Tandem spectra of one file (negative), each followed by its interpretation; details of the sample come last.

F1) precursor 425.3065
    425.3063	16 C28H41O3- (precursor)
    165.0556	100 C9H9O3-
    137.0609	26 C8H9O2-
    92.1171	2
Assignment: [M-H]- of C28H42O3; a weak lead is CC(C)=CCCC(C)=CCCC(C)=CCCC1(C)CCc2c(C)c(C)c(O)c(O)c2O1 or something close to it. CE 27.5.
Structure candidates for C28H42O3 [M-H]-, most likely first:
  CC(C)=CCCC(C)=CCCC(C)=CCCC1(C)CCc2c(C)c(C)c(O)c(O)c2O1 27%
  CC(C)=CCCC(C)=CCCC(C)=CCCC1(C)CCc2c(CO)c(O)cc(C)c2O1 13%
  CC(C)=CCCC(C)=CCCC(C)=CCCC1(C)CC(O)c2cc(O)c(C)c(C)c2O1 6%
  CC(C)=CCCC(C)=CCCC(C)=CCCC1(C)CCc2cc(O)c(CO)c(C)c2O1 5%
  not listed 49%

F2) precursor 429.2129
    387.2037	4
    161.0463	2
    113.0243	4
    101.0244	6 C4H5O3-
    89.0245	5 C3H5O3-
    85.0295	4 C4H5O2-
    73.0295	2
    71.0138	10 C3H3O2-
    59.0139	100 C2H3O2-
Assignment: Likely formula C21H34O9 ([M-H]-, ion C21H33O9-). CE 27.5.

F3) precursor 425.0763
    425.0765	44 C15H21O12S- (precursor)
    241.0026	9 C6H9O8S-
    225.0076	3
    138.9707	4 C2H3O5S-
    113.0243	3
    96.9600	100 HO4S-
    95.9523	7
    85.0293	4
    79.9573	8
    75.0087	3
    71.0138	4 C3H3O2-
    59.0139	3
Assignment: Tentative composition C15H21O12S-. CE 27.5.

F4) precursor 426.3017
    426.3015	100 C27H40NO3- (precursor)
    290.2487	2
    164.0716	81 C9H10NO2-
    147.0451	46 C9H7O2-
    91.0552	7 C7H7-
    72.0092	10 C2H2NO2-
    58.0299	7 C2H4NO-
Assignment: A weak lead: FA 18:2 amide of phenylalanine, C27H41NO3, [M-H]-. CE 27.5.

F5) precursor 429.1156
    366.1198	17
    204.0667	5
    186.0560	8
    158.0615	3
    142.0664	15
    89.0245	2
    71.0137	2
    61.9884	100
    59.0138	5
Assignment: Ranked ion formulas (unconfirmed): C17H21N2O11- (95% of fragment height). Under C17H21N2O11-: peaks explained: 204.0667 C11H10NO3-, 186.0560 C11H8NO2-, 142.0664 C10H8N-, 59.0138 C2H3O2-. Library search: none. CE 27.5.

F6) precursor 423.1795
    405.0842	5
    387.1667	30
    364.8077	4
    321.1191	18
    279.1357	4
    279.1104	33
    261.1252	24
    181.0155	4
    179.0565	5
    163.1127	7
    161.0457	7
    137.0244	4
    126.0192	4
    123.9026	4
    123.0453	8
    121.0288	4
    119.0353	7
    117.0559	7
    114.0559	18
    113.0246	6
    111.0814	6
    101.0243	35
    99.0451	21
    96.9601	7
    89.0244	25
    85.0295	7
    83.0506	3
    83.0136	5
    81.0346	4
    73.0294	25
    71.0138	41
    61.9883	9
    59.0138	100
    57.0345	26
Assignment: Fragments with one fitting formula: 163.1127 C11H15O-, 161.0457 C6H9O5-, 123.0453 C7H7O2-, 117.0559 C5H9O3-, 114.0559 C5H8NO2-, 113.0246 C5H5O3-, 111.0814 C7H11O-, 101.0243 C4H5O3-, 99.0451 C5H7O2-, 89.0244 C3H5O3-, 85.0295 C4H5O2-, 73.0294 C3H5O2-, 71.0138 C3H3O2-, 59.0138 C2H3O2-, 57.0345 C3H5O-. Often a marker: 89.0244 (lactate); isomers are possible. Formula: undetermined. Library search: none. CE 27.5.

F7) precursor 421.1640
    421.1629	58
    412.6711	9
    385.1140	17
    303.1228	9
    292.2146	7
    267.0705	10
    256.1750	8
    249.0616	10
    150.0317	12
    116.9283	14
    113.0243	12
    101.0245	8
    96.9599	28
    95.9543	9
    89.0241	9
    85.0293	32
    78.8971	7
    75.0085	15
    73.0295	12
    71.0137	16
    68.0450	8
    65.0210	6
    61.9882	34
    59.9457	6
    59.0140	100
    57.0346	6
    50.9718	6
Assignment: Fragments with one fitting formula: 113.0243 C5H5O3-, 101.0245 C4H5O3-, 89.0241 C3H5O3-, 85.0293 C4H5O2-, 75.0085 C2H3O3-, 73.0295 C3H5O2-, 71.0137 C3H3O2-, 59.0140 C2H3O2-, 57.0346 C3H5O-. Ranked ion formulas (unconfirmed): C17H29N2O8S- (72% of fragment height). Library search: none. CE 27.5.

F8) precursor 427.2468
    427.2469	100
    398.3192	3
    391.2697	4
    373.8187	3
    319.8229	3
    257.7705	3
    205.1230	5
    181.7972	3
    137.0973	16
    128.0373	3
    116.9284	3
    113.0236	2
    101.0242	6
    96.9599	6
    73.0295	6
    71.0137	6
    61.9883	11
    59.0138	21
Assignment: Losses from the precursor: HCl to 391.2697. Fragments with one fitting formula: 137.0973 C9H13O-, 101.0242 C4H5O3-, 73.0295 C3H5O2-, 71.0137 C3H3O2-, 59.0138 C2H3O2-. Formula: undetermined. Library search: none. CE 27.5.

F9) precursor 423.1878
    423.1867	95 C18H31O11- (precursor)
    249.0611	16 C9H13O8-
    187.0976	12 C9H15O4-
    173.1181	100 C9H17O3-
    127.1127	7 C8H15O-
    125.0970	16 C8H13O-
    117.0193	4 C4H5O4-
    116.9284	8
    113.0969	6 C7H13O-
    113.0244	16 C5H5O3-
    101.0242	2
    99.0088	9 C4H3O3-
    95.0135	2
    89.0244	8 C3H5O3-
    87.0087	6 C3H3O3-
    85.0294	17 C4H5O2-
    75.0087	15 C2H3O3-
    73.0293	2
    72.9929	6 C2HO3-
    71.0138	17 C3H3O2-
    61.9882	5
    59.0138	34 C2H3O2-
    57.0344	6 C3H5O-
Assignment: Tentative composition C18H31O11-. CE 27.5.

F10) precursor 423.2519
    423.2520	21 C20H40O7P- (precursor)
    256.2358	2
    255.2329	100 C16H31O2-
    167.0113	10 C4H8O5P-
    110.9853	11 CH4O4P-
    78.9589	13 O3P-
Assignment: [M-H]- of C20H41O7P; a weak lead is CCCCCCCCCCCCCCCC(=O)OCC(O)COP(=O)(O)OC or something close to it. CE 27.5.
Structure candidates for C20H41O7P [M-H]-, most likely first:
  CCCCCCCCCCCCCCCC(=O)OCC(O)COP(=O)(O)OC 56%
  CCCCCCCCCCCCCCCC(=O)OC(CO)COP(=O)(O)OC (in silico) 4%
  (2-methoxy-3-phosphonooxypropyl) hexadecanoate, CCCCCCCCCCCCCCCC(=O)OCC(COP(=O)(O)O)OC 4%
  not listed 36%

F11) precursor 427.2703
    275.2016	5 C18H27O2-
    61.9883	3
    59.0139	100 C2H3O2-
Assignment: Tentative composition C23H39O7-. CE 27.5.

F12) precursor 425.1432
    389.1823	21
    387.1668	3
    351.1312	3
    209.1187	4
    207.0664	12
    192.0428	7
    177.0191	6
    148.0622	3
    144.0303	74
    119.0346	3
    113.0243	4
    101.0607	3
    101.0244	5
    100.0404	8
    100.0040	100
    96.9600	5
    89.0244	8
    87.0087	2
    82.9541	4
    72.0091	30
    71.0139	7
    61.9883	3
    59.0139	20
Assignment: Fragments with one fitting formula: 144.0303 C5H6NO4-, 100.0404 C4H6NO2-, 100.0040 C3H2NO3-, 89.0244 C3H5O3-, 72.0091 C2H2NO2-, 71.0139 C3H3O2-, 59.0139 C2H3O2-. Formula: undetermined. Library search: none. CE 27.5.

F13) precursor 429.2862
    295.2281	10 C18H31O3-
    59.0139	100 C2H3O2-
Assignment: Tentative composition C23H41O7-. CE 27.5.

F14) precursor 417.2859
    357.2658	2
    59.0139	100 C2H3O2-
Assignment: Likely formula C22H42O7 ([M-H]-, ion C22H41O7-). CE 27.5.

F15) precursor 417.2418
    417.2468	10
    281.2489	100 C18H33O2-
    255.2338	9
    152.9955	10 C3H6O5P-
    149.0970	13 C10H13O-
    79.9573	10
    61.9883	14
    59.0138	28 C2H3O2-
Assignment: Tentative composition C21H38O6P-. CE 27.5.

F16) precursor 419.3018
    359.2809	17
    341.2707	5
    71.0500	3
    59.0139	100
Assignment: Losses from the precursor: C2H4O2 to 359.2809. Ranked ion formulas (unconfirmed): C22H43O7- (79% of fragment height); C23H39N4O3- (89% of fragment height). Under C22H43O7-: assigned ions: 359.2809 C20H39O5-, 59.0139 C2H3O2-. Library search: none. CE 27.5.

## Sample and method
Species named by the depositors: Triticum aestivum
MS platform: Q Exactive
Dataset: Reference metabolome of Triticum aestivum, several tissues, redundant spectra removed
